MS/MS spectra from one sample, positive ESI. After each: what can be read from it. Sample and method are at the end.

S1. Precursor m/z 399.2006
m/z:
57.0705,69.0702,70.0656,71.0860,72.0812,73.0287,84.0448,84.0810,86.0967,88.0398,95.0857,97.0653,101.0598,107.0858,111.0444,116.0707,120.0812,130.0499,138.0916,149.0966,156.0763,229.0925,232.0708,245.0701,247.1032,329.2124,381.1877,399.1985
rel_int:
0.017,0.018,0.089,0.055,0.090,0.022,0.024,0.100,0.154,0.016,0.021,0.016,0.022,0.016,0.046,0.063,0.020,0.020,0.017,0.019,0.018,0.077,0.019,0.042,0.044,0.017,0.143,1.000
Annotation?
Candidate ion formulas, none certain: C16H27N6O6+, score 0.14. Fragments with one fitting formula: 156.0763 C6H10N3O2+, 149.0966 C10H13O+, 138.0916 C8H12NO+, 130.0499 C5H8NO3+, 120.0812 C8H10N+, 116.0707 C5H10NO2+, 111.0444 C6H7O2+, 107.0858 C8H11+, 97.0653 C6H9O+, 95.0857 C7H11+, 88.0398 C3H6NO2+, 86.0967 C5H12N+, 84.0810 C5H10N+, 84.0448 C4H6NO+, 73.0287 C3H5O2+, 72.0812 C4H10N+, 71.0860 C5H11+, 70.0656 C4H8N+, 69.0702 C5H9+, 57.0705 C4H9+. Elutes at 2.8 min.

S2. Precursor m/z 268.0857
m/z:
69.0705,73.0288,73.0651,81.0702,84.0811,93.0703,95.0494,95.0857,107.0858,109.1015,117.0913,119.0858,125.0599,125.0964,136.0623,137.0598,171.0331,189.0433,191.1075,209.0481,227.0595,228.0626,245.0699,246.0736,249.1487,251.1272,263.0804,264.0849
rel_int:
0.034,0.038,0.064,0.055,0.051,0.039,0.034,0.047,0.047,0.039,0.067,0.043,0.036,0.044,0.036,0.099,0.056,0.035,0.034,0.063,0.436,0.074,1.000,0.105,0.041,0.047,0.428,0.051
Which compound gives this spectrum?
Fragments with one fitting formula: 117.0913 C6H13O2+, 84.0811 C5H10N+, 81.0702 C6H9+, 73.0651 C4H9O+. Elutes at 2.8 min.

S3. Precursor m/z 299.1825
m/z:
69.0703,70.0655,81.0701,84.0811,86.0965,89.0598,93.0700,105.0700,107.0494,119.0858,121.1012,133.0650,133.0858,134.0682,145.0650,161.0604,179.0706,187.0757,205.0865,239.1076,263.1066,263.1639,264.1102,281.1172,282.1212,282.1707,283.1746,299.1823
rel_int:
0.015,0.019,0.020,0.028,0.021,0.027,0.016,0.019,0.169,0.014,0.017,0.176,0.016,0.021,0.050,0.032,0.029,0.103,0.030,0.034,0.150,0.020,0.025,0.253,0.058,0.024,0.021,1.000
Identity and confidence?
Fragments with one fitting formula: 119.0858 C9H11+, 105.0700 C8H9+, 93.0700 C7H9+, 89.0598 C4H9O2+, 86.0965 C5H12N+, 84.0811 C5H10N+, 81.0701 C6H9+, 70.0655 C4H8N+, 69.0703 C5H9+. Elutes at 2.8 min.

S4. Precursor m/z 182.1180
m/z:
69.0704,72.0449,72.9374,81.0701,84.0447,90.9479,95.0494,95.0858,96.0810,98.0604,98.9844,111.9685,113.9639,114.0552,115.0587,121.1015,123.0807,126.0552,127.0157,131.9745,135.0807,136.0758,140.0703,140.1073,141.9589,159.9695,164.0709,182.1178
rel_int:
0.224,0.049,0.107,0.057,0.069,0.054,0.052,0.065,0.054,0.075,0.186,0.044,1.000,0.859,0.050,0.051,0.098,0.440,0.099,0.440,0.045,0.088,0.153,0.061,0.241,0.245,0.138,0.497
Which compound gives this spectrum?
Tentative composition C10H16NO2+. A better scan would help confirm this. Much of the strong signal is not assigned to this ion. Elutes at 2.8 min.

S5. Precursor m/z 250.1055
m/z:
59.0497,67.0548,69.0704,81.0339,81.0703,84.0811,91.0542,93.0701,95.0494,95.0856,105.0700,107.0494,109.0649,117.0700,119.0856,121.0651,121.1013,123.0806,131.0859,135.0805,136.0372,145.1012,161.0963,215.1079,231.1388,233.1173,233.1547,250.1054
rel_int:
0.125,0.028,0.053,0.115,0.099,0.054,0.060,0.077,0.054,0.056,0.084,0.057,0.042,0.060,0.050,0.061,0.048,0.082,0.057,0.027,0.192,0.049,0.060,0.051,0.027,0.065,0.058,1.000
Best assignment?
C11H17NNaO4+; most likely C11H17NO4 as [M+Na]+. No structure assigned. Elutes at 2.8 min.
Peak assignments: 59.0497 = C3H7O+; 67.0548 = C5H7+; 69.0704 = C5H9+; 81.0339 = C5H5O+; 81.0703 = C6H9+; 84.0811 = C5H10N+; 91.0542 = C7H7+; 93.0701 = C7H9+; 95.0494 = C6H7O+; 95.0856 = C7H11+; 105.0700 = C8H9+; 107.0494 = C7H7O+; 109.0649 = C7H9O+; 117.0700 = C9H9+; 119.0856 = C9H11+; 121.0651 = C8H9O+; 123.0806 = C8H11O+; 131.0859 = C10H11+; 135.0805 = C9H11O+; 136.0372 = C5H7NNaO2+; 161.0963 = C11H13O+ loss of H4NNaO3; 250.1054 = C11H17NNaO4+ (precursor)

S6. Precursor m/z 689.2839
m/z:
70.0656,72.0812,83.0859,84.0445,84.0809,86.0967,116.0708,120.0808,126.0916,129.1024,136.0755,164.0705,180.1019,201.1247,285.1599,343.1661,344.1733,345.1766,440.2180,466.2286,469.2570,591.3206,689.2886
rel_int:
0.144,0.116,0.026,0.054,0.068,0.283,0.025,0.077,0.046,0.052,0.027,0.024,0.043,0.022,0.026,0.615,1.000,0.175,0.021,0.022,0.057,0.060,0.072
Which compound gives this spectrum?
Candidate ion formulas, none certain: C24H45N6O17+, score 0.28. Fragments with one fitting formula: 129.1024 C6H13N2O+, 120.0808 C8H10N+, 86.0967 C5H12N+, 84.0809 C5H10N+, 84.0445 C4H6NO+, 72.0812 C4H10N+, 70.0656 C4H8N+. Elutes at 2.8 min.

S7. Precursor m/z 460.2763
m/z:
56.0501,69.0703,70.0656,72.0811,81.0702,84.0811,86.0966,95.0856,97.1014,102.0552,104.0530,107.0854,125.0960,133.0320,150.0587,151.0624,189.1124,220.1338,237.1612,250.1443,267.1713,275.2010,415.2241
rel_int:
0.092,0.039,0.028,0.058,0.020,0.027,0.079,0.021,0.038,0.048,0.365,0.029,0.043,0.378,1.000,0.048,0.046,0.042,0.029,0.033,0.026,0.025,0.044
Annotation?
Fragments with one fitting formula: 86.0966 C5H12N+, 72.0811 C4H10N+, 56.0501 C3H6N+. Elutes at 2.8 min.

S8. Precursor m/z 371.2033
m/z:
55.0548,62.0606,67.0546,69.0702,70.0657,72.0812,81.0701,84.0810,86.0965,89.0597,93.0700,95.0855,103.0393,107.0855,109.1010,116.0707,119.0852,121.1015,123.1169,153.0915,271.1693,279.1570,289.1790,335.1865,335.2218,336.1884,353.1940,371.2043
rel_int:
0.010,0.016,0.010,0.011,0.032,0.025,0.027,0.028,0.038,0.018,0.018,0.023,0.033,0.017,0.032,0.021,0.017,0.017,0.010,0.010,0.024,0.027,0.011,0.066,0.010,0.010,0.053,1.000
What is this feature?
Neutral losses: H2O to 353.1940. Fragments with one fitting formula: 123.1169 C9H15+, 119.0852 C9H11+, 116.0707 C5H10NO2+, 109.1010 C8H13+, 107.0855 C8H11+, 103.0393 C4H7O3+, 95.0855 C7H11+, 93.0700 C7H9+, 89.0597 C4H9O2+, 86.0965 C5H12N+, 84.0810 C5H10N+, 81.0701 C6H9+, 72.0812 C4H10N+, 70.0657 C4H8N+, 69.0702 C5H9+, 67.0546 C5H7+, 62.0606 C2H8NO+, 55.0548 C4H7+. Elutes at 2.8 min.

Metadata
Sample origin: Mus musculus
Acquired on: Q Exactive
Sample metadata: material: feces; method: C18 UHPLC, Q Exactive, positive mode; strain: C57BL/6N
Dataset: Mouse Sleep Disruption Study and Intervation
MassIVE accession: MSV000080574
